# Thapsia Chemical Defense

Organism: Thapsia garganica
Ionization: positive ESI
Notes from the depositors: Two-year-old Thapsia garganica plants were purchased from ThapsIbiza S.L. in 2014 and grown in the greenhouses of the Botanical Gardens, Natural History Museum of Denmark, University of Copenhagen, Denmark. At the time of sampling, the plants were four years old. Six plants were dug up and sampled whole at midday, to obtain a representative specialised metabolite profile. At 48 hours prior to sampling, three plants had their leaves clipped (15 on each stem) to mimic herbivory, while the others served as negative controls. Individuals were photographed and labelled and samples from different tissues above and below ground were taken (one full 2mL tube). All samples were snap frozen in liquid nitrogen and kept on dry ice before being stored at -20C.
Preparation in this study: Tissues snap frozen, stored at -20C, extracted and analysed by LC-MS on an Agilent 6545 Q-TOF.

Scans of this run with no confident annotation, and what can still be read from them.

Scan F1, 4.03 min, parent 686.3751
strong (>30%): 83.0489 [C5H7O+] 143.0851 [C11H11+] 161.0963 [C11H13O+] 189.0905 [C12H13O2+] 231.1010 [C14H15O3+] 55.0537 [C4H7+] 43.0173 [C2H3O+] 213.0907 [C14H13O2+]
medium (5-30%): 217.0847 [C13H13O3+] 169.0650 [C12H9O+] 205.0853 [C12H13O3+] 171.0803 [C12H11O+] 147.0813 [C10H11O+] 170.0728 [C12H10O+•] 188.0833 [C12H12O2+•] 241.0857 [C15H13O3+] 259.0964 [C15H15O4+] 233.1176 [C14H17O3+] 199.0746 [C13H11O2+] 215.1066 [C14H15O2+] 159.0798 [C11H11O+] 277.1051 [C15H17O5+]
ID: Ion C34H56NO13+, likely [M+NH4]+ of C34H52O13; structure open. Confidence 0.83.
Ranked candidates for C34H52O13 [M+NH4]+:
  CC=C(C)C(=O)OC1C(C)=C2C(C1OC(=O)CCCCCCC)C(C)(OC(C)=O)CC(OC(=O)CCC)C(O)(C(C)(O)C(=O)O)C2O (0.43)
  none of these (0.57)

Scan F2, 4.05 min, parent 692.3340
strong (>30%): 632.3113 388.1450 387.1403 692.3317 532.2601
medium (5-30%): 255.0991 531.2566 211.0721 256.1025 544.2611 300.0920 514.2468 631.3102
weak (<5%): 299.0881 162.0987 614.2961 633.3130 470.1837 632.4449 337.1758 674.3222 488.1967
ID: Tentatively CC=C(C)C(=O)OC1C(C)=C2C(C1OC(=O)CCCCCCC)C(C)(OC(C)=O)CC(OC(=O)CCC)C(O)(C(C)(O)C(=O)O)C2O (C34H52O13, [M+Na]+). What was isolated is the M+1 isotope of that ion. Confidence 0.59.

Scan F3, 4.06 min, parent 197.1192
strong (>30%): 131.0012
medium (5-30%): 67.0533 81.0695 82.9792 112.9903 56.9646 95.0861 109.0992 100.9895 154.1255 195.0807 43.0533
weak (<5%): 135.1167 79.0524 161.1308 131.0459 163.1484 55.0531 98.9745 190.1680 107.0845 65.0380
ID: Small ions: 95.0861 C7H11+.

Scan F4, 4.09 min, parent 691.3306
strong (>30%): 387.1417 631.3088 531.2563
medium (5-30%): 691.3276 [C34H52NaO13+ precursor] 255.0988 [C14H16NaO3+] 211.0717 [C12H12NaO2+] 632.3125 299.0887 189.0895 543.2547 [C28H40NaO9+ loss of C6H12O4] 299.1074 469.1845
weak (<5%): 487.1930 [C24H32NaO9+] 337.1748 [C20H26NaO3+] 237.0895 215.1057 295.1169 356.1902 251.0882 241.0863 140.0656 127.1094
ID: Tentatively CC=C(C)C(=O)OC1C(C)=C2C(C1OC(=O)CCCCCCC)C(C)(OC(C)=O)CC(OC(=O)CCC)C(O)(C(C)(O)C(=O)O)C2O (C34H52O13, [M+Na]+). Confidence 0.64.
Ranked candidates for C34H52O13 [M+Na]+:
  CC=C(C)C(=O)OC1C(C)=C2C(C1OC(=O)CCCCCCC)C(C)(OC(C)=O)CC(OC(=O)CCC)C(O)(C(C)(O)C(=O)O)C2O (0.64)
  none of these (0.36)

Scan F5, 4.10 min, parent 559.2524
strong (>30%): 223.1304 [C11H20NaO3+] 83.0491 [C5H7O+] 459.1983
medium (5-30%): 559.2519 [C28H40NaO10+ precursor] 291.1219 [C16H19O5+] 113.0961 [C7H13O+] 237.1456 [C12H22NaO3+] 269.1375 [C14H21O5+]
weak (<5%): 201.1480 [C11H21O3+] 55.0541 [C4H7+] 223.2045 209.0802 85.1011 229.1412 224.1324 460.2007 215.0680 83.0940 459.2753 43.0534 111.0409 251.1256
ID: Ion C28H40NaO10+, likely [M+Na]+ of C28H40O10; structure open. Confidence 0.89.
Ranked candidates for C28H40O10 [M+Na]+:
  CC=C(C)C(=O)OC(c1cc(OC)c2c(c1)OCO2)C(C)OC(=O)C(C)(O)C(C)OC(=O)CCCCCC (in silico) (0.16)
  none of these (0.84)

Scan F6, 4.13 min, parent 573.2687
strong (>30%): 57.0696 [C4H9+] 127.1117 [C8H15O+] 83.0490 [C5H7O+]
medium (5-30%): 55.0536 [C4H7+] 111.0049 [C3H4NaO3+] 109.1015 [C8H13+] 473.2185 [C26H33O8+ loss of C3H9NaO2] 207.0648 [C11H11O4+] 191.0701 [C11H11O3+] 67.0535 [C5H7+] 209.0809 [C11H13O4+]
weak (<5%): 247.0976 [C14H15O4+] 43.0534 115.0540 137.0589 151.0737 157.0992 429.1869 192.0755 109.1326 83.0834 179.0703
ID: Tentatively Neohelmanthicin B, CC=C(C)C(=O)OC(c1cc(OC)c2c(c1)OCO2)C(C)OC(=O)C(C)(O)C(C)OC(=O)CCCCCCC (C29H42O10, [M+Na]+). Confidence 0.66.
Ranked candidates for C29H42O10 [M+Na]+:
  Neohelmanthicin B, CC=C(C)C(=O)OC(c1cc(OC)c2c(c1)OCO2)C(C)OC(=O)C(C)(O)C(C)OC(=O)CCCCCCC (0.66)
  none of these (0.34)

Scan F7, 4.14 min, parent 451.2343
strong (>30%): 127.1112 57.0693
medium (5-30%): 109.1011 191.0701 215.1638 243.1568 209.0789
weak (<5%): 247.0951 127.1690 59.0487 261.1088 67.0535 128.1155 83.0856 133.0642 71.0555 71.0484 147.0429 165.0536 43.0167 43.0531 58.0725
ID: Small ions: 109.1011 C8H13+, 57.0693 C4H9+. Candidate ion formulas, none certain: C24H35O8+ 0.25; C25H31N4O4+ 0.18; C23H36N2O5P+ 0.09.

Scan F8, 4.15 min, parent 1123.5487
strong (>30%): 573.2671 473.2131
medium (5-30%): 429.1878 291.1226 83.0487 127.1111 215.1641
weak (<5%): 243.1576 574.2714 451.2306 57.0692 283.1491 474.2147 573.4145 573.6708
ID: The ion is C58H84NaO20+. Another ion of the same compound would help confirm this. Some main peaks are unassigned, so the spectrum may be mixed.

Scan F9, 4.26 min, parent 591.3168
strong (>30%): 83.0490 [C5H7O+]
medium (5-30%): 231.1016 [C14H15O3+] 55.0536 [C4H7+] 143.0852 [C11H11+] 189.0905 [C12H13O2+] 213.0901 [C14H13O2+] 249.1119 [C14H17O4+] 259.0961 [C15H15O4+] 215.1063 [C14H15O2+] 199.0749 [C13H11O2+] 277.1071 [C15H17O5+]
weak (<5%): 57.0693 [C4H9+] 205.0857 [C12H13O3+] 171.0795 491.2630 161.0959 217.0855 127.1112 185.0959 43.0172 337.1648 319.1546
ID: Ion formula probably C32H47O10+. Confidence 0.77.

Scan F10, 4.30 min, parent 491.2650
strong (>30%): 189.0906 [C12H13O2+] 57.0692 [C4H9+] 143.0853 [C11H11+] 161.0953 [C11H13O+] 231.1016 [C14H15O3+] 251.0910 [C13H15O5+] 215.1065 [C14H15O2+] 213.0912 [C14H13O2+] 217.0852 [C13H13O3+] 277.1076 [C15H17O5+] 127.1116 [C8H15O+] 160.0884 [C11H12O+•] 43.0173 [C2H3O+] 199.0748 [C13H11O2+] 377.1947 [C21H29O6+ loss of C6H10O2] 171.0804 [C12H11O+] 205.0859 [C12H13O3+]
medium (5-30%): 173.0960 [C12H13O+] 233.0801 [C13H13O4+] 241.0855 [C15H13O3+] 109.1019 [C8H13+] 187.0748 [C12H11O2+]
ID: Ion C27H39O8+, likely [M+H]+ of C27H38O8; structure open. A better scan would help confirm this. Confidence 0.76.

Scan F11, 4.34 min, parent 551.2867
strong (>30%): 57.0691 [C4H9+] 189.0905 [C12H13O2+] 143.0850 [C11H11+] 160.0878 [C11H12O+•] 43.0173 [C2H3O+] 161.0959 [C11H13O+]
medium (5-30%): 147.0806 [C10H11O+] 205.0858 [C12H13O3+] 171.0793 [C12H11O+] 199.0755 [C13H11O2+] 231.1010 [C14H15O3+] 251.0902 [C13H15O5+] 213.0906 [C14H13O2+] 217.0858 [C13H13O3+] 203.1063 [C13H15O2+] 185.0954 [C13H13O+] 157.0641 [C11H9O+] 43.0534 [C3H7+] 187.0766 41.0375 [C3H5+] 127.1123 [C8H15O+] 170.0727
ID: Ion formula probably C29H43O10+. Confidence 0.81.

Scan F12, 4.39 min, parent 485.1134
strong (>30%): 283.0571 485.1142 [C23H21F3N2NaO3S+ precursor] 74.0474 286.0525 [C15H12NO3S+ loss of C8H9F3NNa] 284.0450 269.9970 208.0323 75.0484 247.0127
medium (5-30%): 209.0281 288.8574 247.0287 285.0489 210.0169 281.7405 126.9685 250.0907 74.0869 283.1161 268.3082 268.7441 270.0794
ID: Ion formula probably C23H21F3N2NaO3S+. Another ion of the same compound would help confirm this. Confidence 0.57.

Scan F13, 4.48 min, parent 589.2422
strong (>30%): 83.0486 [C5H7O+] 55.0535 [C4H7+] 127.1127
medium (5-30%): 57.0696 [C4H9+] 179.0302 43.0165 231.1029
weak (<5%): 198.0666 43.0527 83.8693 127.1422 83.0956 127.1710 179.0644 56.9520 210.1772 82.8734
ID: Ion C29H42KO10+, likely [M+K]+ of C29H42O10; structure open. Another ion of the same compound would help confirm this. Confidence 0.79.

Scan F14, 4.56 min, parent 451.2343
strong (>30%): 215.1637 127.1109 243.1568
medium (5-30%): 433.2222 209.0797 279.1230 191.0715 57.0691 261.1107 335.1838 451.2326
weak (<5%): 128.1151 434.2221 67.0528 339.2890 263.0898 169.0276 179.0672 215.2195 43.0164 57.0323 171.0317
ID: Precursor loses H2O to 433.2222. Candidate ion formulas, none certain: C25H31N4O4+ 0.52. The first would be C25H30N4O4 as [M+H]+. Under C25H31N4O4+: fragment formulas: 433.2222 C25H29N4O3+, 279.1230 C16H15N4O+, 261.1107 C15H17O4+, 215.1637 C12H23O3+, 209.0797 C11H13O4+, 127.1109 C8H15O+, 57.0691 C4H9+.

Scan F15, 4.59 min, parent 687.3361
strong (>30%): 189.0912 [C12H13O2+] 231.1002 83.0494 [C5H7O+] 213.0907 [C14H13O2+] 143.0843 [C11H11+] 387.1385 [C19H24NaO7+] 71.0853 [C5H11+] 237.0879 [C14H14NaO2+] 43.0538 [C3H7+] 251.0907 [C13H15O5+] 161.0945 [C9H14NaO+]
medium (5-30%): 171.0797 [C12H11O+] 71.0482 [C4H7O+] 215.1066 [C14H15O2+] 193.0600 277.1064 [C15H17O5+] 55.0533 [C4H7+] 281.1143 [C16H18NaO3+] 188.0829 [C12H12O2+•] 241.0853 [C15H13O3+] 207.1022 [C12H15O3+] 187.1120 [C13H15O+]
ID: Ion formula probably C35H52NaO12+. A better scan would help confirm this. Confidence 0.80.

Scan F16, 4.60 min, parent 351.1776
strong (>30%): 351.1785 [C17H28NaO6+ precursor] 215.1396 [C13H20NaO+ loss of C4H8O5] 231.1349 [C13H20NaO2+ loss of C4H8O4] 274.1540
medium (5-30%): 317.1719 333.1681 [C17H26NaO5+ loss of H2O] 229.1563 [C14H22NaO+ loss of C3H6O5] 319.1502 [C16H24NaO5+ loss of CH4O] 150.0627 273.1458 [C15H22NaO3+ loss of C2H6O3] 275.1620 214.1319 187.1073 151.0968 [C6H15O4+] 81.0299 [C3H6NaO+] 89.0583 176.0805 83.0097 [C2H4NaO2+] 218.1270 217.1204 246.1573 216.1416
ID: Ion C17H28NaO6+, likely [M+Na]+ of C17H28O6; structure open. Confidence 0.74.

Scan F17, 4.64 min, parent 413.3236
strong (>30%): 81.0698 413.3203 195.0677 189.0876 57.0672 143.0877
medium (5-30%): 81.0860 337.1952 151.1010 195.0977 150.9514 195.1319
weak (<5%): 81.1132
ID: Ion formula probably C22H46NaO5+. A better scan would help confirm this.

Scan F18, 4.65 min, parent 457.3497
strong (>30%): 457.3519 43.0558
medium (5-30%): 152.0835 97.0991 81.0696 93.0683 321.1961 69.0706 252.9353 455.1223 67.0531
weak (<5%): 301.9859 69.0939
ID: Ion formula probably C24H50NaO6+. Another ion of the same compound would help confirm this.

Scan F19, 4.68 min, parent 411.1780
strong (>30%): 411.1782 [C22H28NaO6+ precursor]
medium (5-30%): 301.1049 283.1299 [C16H20NaO3+ loss of C6H8O3]
weak (<5%): 173.0200 [C8H6NaO3+] 300.0962 [C15H17NaO5+•] 402.2553 370.2372 173.0568 [C9H10NaO2+] 393.2379 239.1471 [C10H23O6+ loss of C12H5Na] 107.9651 299.0870 [C15H16NaO5+ loss of C7H12O] 257.1132 [C14H18NaO3+ loss of C8H10O3]
ID: Ion C22H28NaO6+, likely [M+Na]+ of C22H28O6; structure open. Confidence 0.74.

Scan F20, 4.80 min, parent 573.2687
strong (>30%): 237.1462 473.2151 83.0486 [C5H7O+] 573.2687 [C29H42NaO10+ precursor]
medium (5-30%): 291.1227 [C16H19O5+] 179.1412 [C10H20NaO+] 238.1488 216.0024 [C9H5NaO5+•] 57.0689 [C4H9+] 97.1007 [C7H13+] 344.0610 186.2198 55.0523 127.1124 [C8H15O+]
weak (<5%): 237.2167 [C14H30NaO+] 462.2412 238.9705 122.1018 461.8527 194.0435 235.9778 55.0200
ID: Tentatively Neohelmanthicin B, CC=C(C)C(=O)OC(c1cc(OC)c2c(c1)OCO2)C(C)OC(=O)C(C)(O)C(C)OC(=O)CCCCCCC (C29H42O10, [M+Na]+). Class: Benzodioxoles. Confidence 0.69.
Ranked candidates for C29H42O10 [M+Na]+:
  Neohelmanthicin B, CC=C(C)C(=O)OC(c1cc(OC)c2c(c1)OCO2)C(C)OC(=O)C(C)(O)C(C)OC(=O)CCCCCCC (0.69)
  none of these (0.31)

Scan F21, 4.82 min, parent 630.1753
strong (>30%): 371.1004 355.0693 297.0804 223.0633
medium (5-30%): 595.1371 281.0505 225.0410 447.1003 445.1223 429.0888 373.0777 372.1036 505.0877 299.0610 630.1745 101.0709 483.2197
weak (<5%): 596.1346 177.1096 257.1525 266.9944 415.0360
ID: Precursor loses H2O + NH3 to 595.1371. Small ions: 101.0709 C4H9N2O+.

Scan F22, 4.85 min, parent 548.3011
strong (>30%): 119.0852 [C9H11+]
medium (5-30%): 133.0645 [C9H9O+] 263.1269 [C15H19O4+] 531.2743 [C33H39O6+ loss of NH3] 120.0891
weak (<5%): 397.2004 [C24H29O5+ loss of C9H13NO] 111.0438 [C6H7O2+] 307.1178 243.1022 119.1383 217.1225 107.0846 411.1822 69.0328 129.0533 264.1293 135.0799 159.0792 261.1130 169.0991 532.2726 151.0783
ID: Ion C33H42NO6+, likely [M+NH4]+ of C33H38O6; structure open. A better scan would help confirm this. Confidence 0.84.
